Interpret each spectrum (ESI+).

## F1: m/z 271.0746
84.0813:22 140.0164:999[C6H6NOS+] 166.0321:153[C8H8NOS+] 182.0269:472[C8H8NO2S+ (*Sc1cc(NC(C)=O)ccc1O)] 208.0426:253[C10H10NO2S+ loss of CH5NO2] 225.0690:88 254.0480:102 271.0749:231[C11H15N2O4S+ precursor]
Likely 3-(Cystein-S-yl)paracetamol, CC(=O)Nc1ccc(O)c(SCC(N)C(=O)O)c1 (C11H14N2O4S, [M+H]+). Likely class: Carboxylic acids and derivatives. (p = 0.75). RT 4.8 min.
Chance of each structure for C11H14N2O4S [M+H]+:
  3-(Cystein-S-yl)paracetamol, CC(=O)Nc1ccc(O)c(SCC(N)C(=O)O)c1: 0.75
  CC(=O)Nc1ccc(O)cc1SCC(N)C(=O)O: 0.04
  something else: 0.21

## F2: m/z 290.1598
55.0551:53[C4H7+] 57.0341:29 60.0816:217[C3H10N+] 77.0062:55 83.0498:31 85.0290:999[C4H5O2+] 87.0447:40[C4H7O2+] 94.0326:53 101.0601:231[C5H9O2+] 103.0394:47[C4H7O3+] 111.0446:74[C6H7O2+] 128.9874:37 129.0547:196[C6H9O3+] 144.1016:54[C7H14NO2+] 147.0653:30 213.0757:48[C10H13O5+ loss of C3H11NO] 231.0860:180 249.0852:21 290.1595:980[C13H24NO6+ precursor]
Tentatively the lipid CAR 6:1;O2 (C13H23NO6, [M+H]+). (p = 0.74). RT 4.8 min.

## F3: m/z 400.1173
71.0864:18 84.0449:156[C4H6NO+] 129.0656:32 130.0498:30 140.0164:842[C6H6NOS+] 152.0704:107[C8H10NO2+ (*c1cc(NC(C)=O)ccc1O)] 166.0320:226[C8H8NOS+] 182.0269:424[C8H8NO2S+ (*Sc1cc(NC(C)=O)ccc1O)] 184.0738:26 208.0426:356[C10H10NO2S+] 225.0687:40 254.0475:36 271.0740:205 295.0750:29 337.0829:28 382.1083:20 400.1166:999[C16H22N3O7S+ precursor]
Likely CC(=O)Nc1ccc(O)c(SCC(NC(=O)CCC(N)C(=O)O)C(=O)O)c1 (C16H21N3O7S, [M+H]+). (p = 0.76). RT 4.8 min.
Chance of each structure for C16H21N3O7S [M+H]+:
  CC(=O)Nc1ccc(O)c(SCC(NC(=O)CCC(N)C(=O)O)C(=O)O)c1: 0.76
  something else: 0.24

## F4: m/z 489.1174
67.9045:27 84.0449:42[C4H6NO+] 108.0444:55[C6H6NO+] 130.0502:63[C5H8NO3+] 140.0164:459[C6H6NOS+] 142.0324:28 149.0060:38 162.0222:58[C5H8NO3S+] 166.0322:584[C8H8NOS+] 167.0160:26 182.0269:198[C8H8NO2S+] 184.0428:40 194.0265:41 208.0426:933[C10H10NO2S+] 225.0688:67 229.0644:34 253.0637:38 254.0478:30 271.0750:131[C11H15N2O4S+] 295.0743:35 313.0849:999 489.1175:348[C19H25N2O11S+ precursor]
C19H25N2O11S+; most likely C19H24N2O11S as [M+H]+. No structure assigned. Likely class: Carboxylic acids and derivatives. (p = 0.98). RT 4.8 min.
Chance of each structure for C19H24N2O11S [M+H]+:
  CC(=O)Nc1ccc(O)c(SCC(NC(C)=O)C(=O)OC2OC(C(=O)O)C(O)C(O)C2O)c1 (in silico): 0.14
  CC(=O)Nc1ccc(OC2OC(C(=O)O)C(O)C(O)C2O)c(SCC(NC(C)=O)C(=O)O)c1 (in silico): 0.09
  something else: 0.77

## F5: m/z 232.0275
85.0290:143[C4H5O2+] 110.0604:372[C6H8NO+] 152.0706:999[C8H10NO2+ (*Oc1ccc(NC(C)=O)cc1)] 173.0806:21 232.0273:199[C8H10NO5S+ precursor]
Likely Paracetamol sulfate, CC(=O)Nc1ccc(OS(=O)(=O)O)cc1 (C8H9NO5S, [M+H]+). Likely class: Organic sulfuric acids and derivatives. (p = 0.80). RT 4.8 min.
Chance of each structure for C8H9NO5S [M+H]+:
  Paracetamol sulfate, CC(=O)Nc1ccc(OS(=O)(=O)O)cc1: 0.80
  something else: 0.20

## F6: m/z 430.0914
65.0393:22 68.0503:52[C4H6N+] 92.0500:66[C6H6N+ (*c1ccc(N)cc1)] 93.0578:86 99.0557:89[C4H7N2O+] 108.0447:251[C6H6NO+] 110.0602:23 147.0789:68 156.0113:439[C6H6NO2S+ (*S(=O)(=O)c1ccc(N)cc1)] 160.0868:61[C9H10N3+] 188.0817:68[C10H10N3O+] 254.0592:999[C15H10O4+•]
Likely Cc1cc(N(C2OC(C(=O)O)C(O)C(O)C2O)S(=O)(=O)c2ccc(N)cc2)no1 (C16H19N3O9S, [M+H]+). (p = 0.72). RT 4.8 min.
Chance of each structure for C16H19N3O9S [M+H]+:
  Cc1cc(N(C2OC(C(=O)O)C(O)C(O)C2O)S(=O)(=O)c2ccc(N)cc2)no1: 0.72
  Cc1cc(N(C(=O)C2OC(O)C(O)C(O)C2O)S(=O)(=O)c2ccc(N)cc2)no1: 0.04
  something else: 0.24

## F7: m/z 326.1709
83.0610:64[C4H7N2+] 84.0449:319[C4H6NO+] 93.0372:27 101.0714:39 102.0549:24 107.0495:404[C7H7O+] 129.0660:159[C5H9N2O2+] 130.0500:999[C5H8NO3+] 131.9745:32 147.0764:170[C5H11N2O3+] 152.0707:134[C8H10NO2+] 196.0054:33 212.0000:35 224.0008:67 236.0923:24 239.9950:33 263.1026:42 264.0863:74 281.1130:875 285.9474:23 302.9627:54 303.9569:311 320.9704:22 321.9683:80
Tentative composition C15H24N3O5+. (p = 0.70). RT 4.8 min.

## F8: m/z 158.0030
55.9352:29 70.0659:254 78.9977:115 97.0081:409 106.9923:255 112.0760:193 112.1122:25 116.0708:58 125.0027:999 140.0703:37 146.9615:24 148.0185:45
Formula: undetermined. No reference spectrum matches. RT 4.8 min.

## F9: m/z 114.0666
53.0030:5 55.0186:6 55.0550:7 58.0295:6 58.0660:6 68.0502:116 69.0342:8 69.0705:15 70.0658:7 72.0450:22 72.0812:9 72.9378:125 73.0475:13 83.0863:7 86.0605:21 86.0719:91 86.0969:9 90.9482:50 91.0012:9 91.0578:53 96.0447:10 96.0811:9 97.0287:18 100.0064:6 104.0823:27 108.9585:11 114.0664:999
Tentative composition C4H8N3O+. RT 4.8 min.

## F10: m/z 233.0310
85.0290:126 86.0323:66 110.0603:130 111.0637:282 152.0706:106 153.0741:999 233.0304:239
Composition C8H10NO5S+; not identified further. The selected precursor is its M+1 isotope peak. RT 4.8 min.

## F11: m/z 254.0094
68.0502:37 81.0707:21 88.0398:57[C3H6NO2+] 92.0500:58[C6H6N+] 93.0577:64 95.0857:23 99.0558:50 108.0382:24 108.0447:177[C6H6NO+] 120.9778:23 147.0792:27 156.0113:304[C6H6NO2S+ loss of C2H3NaO3] 160.0869:34 174.0525:999[C8H9NNaO2+ loss of SO3] 188.0804:27 192.0637:23 208.1332:91 254.0092:474[C8H9NNaO5S+ precursor]
[M+Na]+ of C8H9NO5S; best candidate, uncertain: Paracetamol sulfate, CC(=O)Nc1ccc(OS(=O)(=O)O)cc1. (p = 0.69). RT 4.8 min.
Chance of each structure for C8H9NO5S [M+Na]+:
  Paracetamol sulfate, CC(=O)Nc1ccc(OS(=O)(=O)O)cc1: 0.69
  something else: 0.31

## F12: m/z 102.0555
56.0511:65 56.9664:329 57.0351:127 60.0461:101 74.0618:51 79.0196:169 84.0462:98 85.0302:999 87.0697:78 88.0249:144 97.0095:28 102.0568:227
Precursor loses NH3 to 85.0302, C2H2O to 60.0461, CH3NO to 57.0351. Formula: undetermined. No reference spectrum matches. RT 4.9 min.

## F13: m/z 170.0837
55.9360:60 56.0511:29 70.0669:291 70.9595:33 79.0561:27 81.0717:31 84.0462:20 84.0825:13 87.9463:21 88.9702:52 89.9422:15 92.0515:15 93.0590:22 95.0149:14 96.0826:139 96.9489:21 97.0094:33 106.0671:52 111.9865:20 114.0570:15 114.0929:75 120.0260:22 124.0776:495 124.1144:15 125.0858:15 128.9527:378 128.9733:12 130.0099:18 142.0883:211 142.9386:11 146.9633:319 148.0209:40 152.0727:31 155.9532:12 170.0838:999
Precursor loses CO to 142.0883, CH2O2 to 124.0776, CH2O2 + H2O to 106.0671, C2H2O3 to 96.0826. Formula: undetermined. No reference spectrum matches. RT 4.9 min.

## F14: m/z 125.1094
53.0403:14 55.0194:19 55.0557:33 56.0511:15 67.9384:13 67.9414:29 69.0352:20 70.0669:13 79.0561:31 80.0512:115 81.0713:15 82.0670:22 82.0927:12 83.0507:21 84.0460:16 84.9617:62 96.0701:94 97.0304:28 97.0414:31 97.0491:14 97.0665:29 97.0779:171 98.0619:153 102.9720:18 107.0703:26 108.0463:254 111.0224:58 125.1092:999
Precursor loses C2H4 to 97.0779, C2H7N to 80.0512. Formula: undetermined. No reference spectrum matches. RT 4.9 min.

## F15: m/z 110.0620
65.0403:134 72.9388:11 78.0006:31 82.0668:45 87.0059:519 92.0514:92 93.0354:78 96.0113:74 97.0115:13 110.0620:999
Precursor loses NH3 to 93.0354, H2O to 92.0514, CH3NO to 65.0403. Formula: undetermined. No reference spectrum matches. RT 4.9 min.

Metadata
Source: Homo sapiens
Study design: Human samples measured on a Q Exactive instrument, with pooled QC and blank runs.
Method: Q Exactive
Project: data grenoble-08-06-2020-blabla
Tags: chu
Accession: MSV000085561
